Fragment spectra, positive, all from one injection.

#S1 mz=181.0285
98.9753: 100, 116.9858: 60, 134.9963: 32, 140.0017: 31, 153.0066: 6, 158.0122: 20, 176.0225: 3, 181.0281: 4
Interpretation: Reads as calcium adduct ion (CaC6H9N2O2+). RT 9.8 min.

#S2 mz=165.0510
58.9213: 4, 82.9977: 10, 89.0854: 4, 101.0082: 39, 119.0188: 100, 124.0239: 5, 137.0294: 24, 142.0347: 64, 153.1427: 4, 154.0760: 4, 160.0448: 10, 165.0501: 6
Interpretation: Reads as magnesium adduct ion (MgC6H9N2O2+). RT 9.8 min.

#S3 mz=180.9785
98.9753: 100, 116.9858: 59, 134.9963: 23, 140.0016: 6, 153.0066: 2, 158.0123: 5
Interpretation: Reads as inorganic or metal-containing ion. RT 9.8 min.

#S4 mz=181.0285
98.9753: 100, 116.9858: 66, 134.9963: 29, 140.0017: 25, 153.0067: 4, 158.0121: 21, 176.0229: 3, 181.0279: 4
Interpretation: Reads as calcium adduct ion (CaC6H9N2O2+). RT 9.9 min.

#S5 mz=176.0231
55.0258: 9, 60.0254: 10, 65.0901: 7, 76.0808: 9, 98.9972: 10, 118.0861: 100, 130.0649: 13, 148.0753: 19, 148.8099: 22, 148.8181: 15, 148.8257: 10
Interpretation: No annotation. RT 9.9 min.

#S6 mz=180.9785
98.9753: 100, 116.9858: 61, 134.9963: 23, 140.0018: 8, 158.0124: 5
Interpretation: Reads as inorganic or metal-containing ion. RT 9.9 min.

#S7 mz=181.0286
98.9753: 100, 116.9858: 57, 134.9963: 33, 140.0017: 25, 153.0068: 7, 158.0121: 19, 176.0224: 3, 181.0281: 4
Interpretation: Reads as calcium adduct ion (CaC6H9N2O2+). RT 10.0 min.

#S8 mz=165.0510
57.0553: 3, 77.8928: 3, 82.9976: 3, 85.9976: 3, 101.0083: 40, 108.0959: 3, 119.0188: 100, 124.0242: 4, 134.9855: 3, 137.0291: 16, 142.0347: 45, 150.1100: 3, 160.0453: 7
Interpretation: Reads as magnesium adduct ion (MgC6H9N2O2+). RT 10.0 min.

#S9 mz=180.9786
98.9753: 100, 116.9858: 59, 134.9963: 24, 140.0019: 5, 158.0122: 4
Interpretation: Reads as inorganic or metal-containing ion. RT 10.0 min.

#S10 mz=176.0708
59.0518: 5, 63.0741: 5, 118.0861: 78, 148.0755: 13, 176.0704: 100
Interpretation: Tentative composition C10H10NO2+. RT 10.0 min.

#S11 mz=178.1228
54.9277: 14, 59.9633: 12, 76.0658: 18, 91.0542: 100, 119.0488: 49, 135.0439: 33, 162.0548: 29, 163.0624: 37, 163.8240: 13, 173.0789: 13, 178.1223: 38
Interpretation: The ion is C11H16NO+. RT 10.0 min.

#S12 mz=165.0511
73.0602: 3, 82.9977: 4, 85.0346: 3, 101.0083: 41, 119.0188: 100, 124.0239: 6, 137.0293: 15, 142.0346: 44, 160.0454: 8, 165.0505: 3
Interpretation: Reads as magnesium adduct ion (MgC6H9N2O2+). RT 10.1 min.

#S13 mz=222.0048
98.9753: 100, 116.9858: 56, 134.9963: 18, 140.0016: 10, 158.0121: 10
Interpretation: Reads as calcium adduct ion (CaC6H9NO4Na+). RT 10.1 min.

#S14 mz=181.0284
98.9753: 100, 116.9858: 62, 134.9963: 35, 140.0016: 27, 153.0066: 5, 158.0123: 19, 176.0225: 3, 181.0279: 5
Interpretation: Reads as calcium adduct ion (CaC6H9N2O2+). RT 10.2 min.

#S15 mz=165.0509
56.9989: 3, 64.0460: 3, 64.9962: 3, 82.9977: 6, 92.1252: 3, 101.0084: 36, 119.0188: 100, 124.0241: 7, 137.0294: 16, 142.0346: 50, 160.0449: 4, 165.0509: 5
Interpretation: Reads as magnesium adduct ion (MgC6H9N2O2+). RT 10.2 min.

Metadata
MS platform: Thermo Fusion
Material: metabolite standards
Run type: standard
Method: positive ion mode
Project: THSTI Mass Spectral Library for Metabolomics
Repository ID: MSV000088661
